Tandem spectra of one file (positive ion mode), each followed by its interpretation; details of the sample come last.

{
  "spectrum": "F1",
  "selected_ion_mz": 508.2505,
  "data": [[83.0613, 4], [86.0983, 5, "C5H12N+"], [93.0457, 4], [110.0720, 100, "C5H8N3+"], [111.0744, 8], [113.0739, 3], [138.0679, 7], [156.0756, 10], [166.0599, 4], [169.0604, 4, "C7H9N2O3+"], [181.1081, 9], [209.1027, 16], [210.1066, 3], [223.1548, 4], [227.1133, 75], [228.1156, 9], [245.1385, 3], [251.1471, 4], [254.1467, 3], [391.2075, 45], [392.2091, 10], [419.2010, 19, "C19H27N6O5+ (C3H7NO2 lost)"], [421.2078, 4], [437.2098, 7], [490.2422, 3], [508.2499, 51, "precursor"]]
}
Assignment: C22H34N7O7+; most likely C22H33N7O7 as [M+H]+. No structure assigned. Observed at 147 s.

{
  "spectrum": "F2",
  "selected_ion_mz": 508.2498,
  "data": [[75.1032, 4], [77.1096, 4], [83.0603, 5, "C4H7N2+"], [86.0988, 7], [110.0719, 100, "C5H8N3+"], [111.0746, 4], [121.0413, 4], [122.0956, 4], [136.0769, 7, "C8H10NO+"], [138.0667, 6, "C6H8N3O+"], [143.1140, 3], [156.0769, 11, "C6H10N3O2+"], [166.0596, 4], [169.0599, 4], [208.1081, 4, "C10H14N3O2+"], [209.1020, 16], [223.1495, 9, "C17H19+"], [227.0191, 4], [227.1135, 47], [236.1396, 4], [245.1384, 5], [250.8098, 4], [251.1547, 4], [254.1514, 5, "C12H20N3O3+"], [256.1317, 4], [284.9726, 4], [318.0283, 4], [373.2030, 4], [391.2076, 26], [392.2079, 8], [402.1898, 4], [419.2024, 24, "C19H27N6O5+ (C3H7NO2 lost)"], [420.2097, 6], [437.2177, 5, "C19H29N6O6+ (C3H5NO lost)"], [490.2288, 4], [508.2505, 30, "precursor"]]
}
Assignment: C22H34N7O7+; most likely C22H33N7O7 as [M+H]+. No structure assigned. Likely class: Polypeptides. Observed at 136 s.
Chance of each structure for C22H33N7O7 [M+H]+: CCC(C)C(NC(=O)CNC(=O)C1CCC(=O)N1)C(=O)NC(Cc1cnc[nH]1)C(=O)NC(C)C(=O)O (in silico) (0.21); not listed (0.79)

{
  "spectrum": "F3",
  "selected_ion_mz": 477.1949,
  "data": [[82.1000, 9], [110.0714, 19, "C5H8N3+"], [136.0779, 9, "C8H10NO+"], [138.0549, 15], [140.0628, 13], [140.0910, 14], [154.9350, 10], [159.1123, 10, "C7H15N2O2+"], [165.0137, 9], [196.0069, 12, "C2H7NNaO8+"], [201.1246, 12], [203.1048, 11], [214.0519, 10, "C12H8NO3+"], [214.0839, 9], [229.1572, 11], [235.0663, 34], [235.1154, 11, "C9H16N4NaO2+"], [237.1196, 44], [263.0613, 40], [281.0712, 36], [282.0765, 11], [284.1211, 10, "C10H19N3NaO5+"], [302.1545, 10], [307.0952, 10], [323.1361, 10], [348.1486, 12, "C18H22NO6+"], [350.9398, 9], [360.1133, 18, "C18H18NO7+"], [364.1102, 11, "C14H19N3NaO7+"], [378.1248, 100, "C15H21N3NaO7+ (C5H9NO lost)"], [379.1319, 12], [383.0863, 9], [404.1054, 10, "C16H19N3NaO8+ (C4H11N lost)"], [416.3371, 11], [433.1544, 10], [477.1938, 93, "precursor"]]
}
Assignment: C20H30N4NaO8+; most likely C20H30N4O8 as [M+Na]+. No structure assigned. A better scan would help confirm this. Observed at 162 s.
Chance of each structure for C20H30N4O8 [M+Na]+: CC(C)C(NC(=O)C1CCCN1C(=O)C(CCC(=O)O)NC(=O)C1CCC(=O)N1)C(=O)O (in silico) (0.15); not listed (0.85)

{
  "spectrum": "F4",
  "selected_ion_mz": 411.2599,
  "data": [[84.0896, 6], [116.0705, 43, "C5H10NO2+"], [128.1028, 7], [129.1015, 8, "C6H13N2O+"], [135.1218, 9], [140.8802, 7], [144.0788, 6], [146.0661, 7], [162.0340, 8], [171.1593, 12, "C8H19N4+"], [190.9686, 6], [197.1272, 7], [200.1488, 6], [201.9287, 6], [213.0031, 7], [213.1240, 100, "C10H17N2O3+"], [214.0052, 6], [214.1254, 10], [215.1272, 7], [218.0783, 7, "C7H12N3O5+"], [227.0520, 6], [233.0250, 6], [249.0780, 7], [263.0873, 7], [269.1704, 6], [271.1079, 7], [282.1372, 6], [283.8829, 7], [285.0396, 6], [299.0832, 6], [301.0908, 6], [303.9780, 6], [317.1000, 6], [325.0612, 7], [332.8236, 6], [355.2089, 6]]
}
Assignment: [M+H]+ of C20H34N4O5; a weak lead is CC(C)C(N)C(=O)NC(C(=O)N1CCCC1C(=O)N1CCCC1C(=O)O)C(C)C or something close to it. A better scan would help confirm this. Observed at 146 s.
Chance of each structure for C20H34N4O5 [M+H]+: CC(C)C(N)C(=O)NC(C(=O)N1CCCC1C(=O)N1CCCC1C(=O)O)C(C)C (0.62); not listed (0.38)

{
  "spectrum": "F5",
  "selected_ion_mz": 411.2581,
  "data": [[48.9831, 3], [98.0601, 3], [110.0705, 5, "C5H8N3+"], [116.0699, 21, "C5H10NO2+"], [117.0836, 5], [130.1048, 3], [135.1148, 4], [142.9571, 4], [143.1179, 4], [144.9630, 3], [147.0757, 5, "C5H11N2O3+"], [152.9739, 4], [155.0511, 4], [162.1051, 6], [169.1291, 3], [171.1490, 16, "C9H19N2O+"], [172.0637, 3], [185.0187, 4], [191.1307, 3], [199.1726, 3], [204.0784, 4], [211.1445, 3], [213.0905, 3], [213.1226, 100], [214.1256, 12], [224.1016, 3], [227.1299, 3], [235.1233, 4], [244.1253, 5], [252.0517, 3], [252.8950, 4], [281.1830, 3], [299.0866, 3], [317.8828, 3], [321.1698, 4], [366.2485, 3]]
}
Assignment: Best ion formula, uncertain: C20H35N4O5+. Observed at 113 s.
Chance of each structure for C20H34N4O5 [M+H]+: CC(C)C(N)C(=O)NC(C(=O)N1CCCC1C(=O)N1CCCC1C(=O)O)C(C)C (0.48); not listed (0.52)

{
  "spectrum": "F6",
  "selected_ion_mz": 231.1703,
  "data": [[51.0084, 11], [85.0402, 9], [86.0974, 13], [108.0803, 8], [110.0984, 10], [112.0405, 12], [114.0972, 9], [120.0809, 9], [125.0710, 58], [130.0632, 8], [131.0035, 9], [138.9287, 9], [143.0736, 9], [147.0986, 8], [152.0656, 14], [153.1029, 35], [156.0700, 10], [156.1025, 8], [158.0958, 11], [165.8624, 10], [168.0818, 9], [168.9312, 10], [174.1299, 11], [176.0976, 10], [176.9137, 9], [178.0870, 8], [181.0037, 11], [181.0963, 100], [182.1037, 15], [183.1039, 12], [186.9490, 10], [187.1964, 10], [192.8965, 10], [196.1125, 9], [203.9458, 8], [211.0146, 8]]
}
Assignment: Best ion formula, uncertain: C11H23N2O3+. This spectrum alone may not be enough to confirm it. Much of the strong signal is not assigned to this ion. Observed at 147 s.

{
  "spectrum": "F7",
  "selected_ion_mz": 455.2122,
  "data": [[85.0549, 7], [102.0677, 5, "C3H8N3O+"], [103.0622, 5], [124.0385, 6], [124.9790, 5], [131.1219, 6], [153.1339, 5], [156.0628, 5], [159.0972, 5], [162.0166, 5], [167.0811, 24, "C8H11N2O2+"], [169.1364, 10], [188.0897, 6], [195.0727, 8, "C4H11N4O5+"], [209.0913, 9, "C10H13N2O3+"], [209.1279, 6, "C11H17N2O2+"], [212.1380, 5, "C10H18N3O2+"], [213.0874, 10, "C9H13N2O4+"], [215.1397, 100, "C10H19N2O3+"], [216.1428, 16], [218.9482, 5], [219.0542, 6], [219.9171, 6], [226.9563, 5], [230.1510, 5, "C10H20N3O3+"], [234.0670, 5, "C14H8N3O+"], [244.1365, 5, "C15H18NO2+"], [245.1169, 16], [257.0981, 5, "C7H17N2O8+"], [275.9741, 5], [288.1022, 8], [292.1281, 6, "C14H18N3O4+"], [295.0301, 6], [321.9043, 6], [356.9347, 6], [364.9868, 6]]
}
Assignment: C20H31N4O8+; most likely C20H30N4O8 as [M+H]+. No structure assigned. A better scan would help confirm this. Observed at 152 s.
Chance of each structure for C20H30N4O8 [M+H]+: CC(C)C(NC(=O)C1CCCN1C(=O)C(CCC(=O)O)NC(=O)C1CCC(=O)N1)C(=O)O (in silico) (0.13); not listed (0.87)

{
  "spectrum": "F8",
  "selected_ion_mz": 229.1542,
  "data": [[58.0341, 7], [72.0579, 7], [86.0993, 9], [89.9882, 7], [96.0828, 7, "C6H10N+"], [97.0792, 10], [98.0609, 8, "C5H8NO+"], [98.0964, 14, "C6H12N+"], [106.0378, 8], [107.0618, 8, "C6H7N2+"], [110.0880, 9], [115.0547, 7, "C9H7+"], [116.0718, 7, "C5H10NO2+"], [125.0713, 65, "C6H9N2O+"], [126.0703, 12], [130.0066, 8], [132.0842, 10], [136.0918, 8], [153.0691, 8], [153.1012, 11, "C8H13N2O+ (C3H8O2 lost)"], [154.0996, 7], [158.0826, 7, "C7H12NO3+ (C4H9N lost)"], [159.0922, 7, "C10H11N2+ (CH10O3 lost)"], [165.9031, 7], [167.0859, 10], [168.0763, 8], [169.0626, 8], [172.0033, 7], [179.0859, 8], [181.0961, 100, "C9H13N2O2+ (C2H8O lost)"], [182.1022, 14], [186.9323, 7], [189.0423, 8], [204.9427, 7], [210.0898, 11], [214.0838, 7]]
}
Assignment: Best ion formula, uncertain: C11H21N2O3+. Possibly formed in the source. Observed at 138 s.

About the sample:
Source: Staphylococcus aureus
MS platform: maxis
Preparation in this study: Untargeted reversed-phase C18 HRLC-MS/MS on a Bruker maxis instrument.
Medium: RPMI
Dataset: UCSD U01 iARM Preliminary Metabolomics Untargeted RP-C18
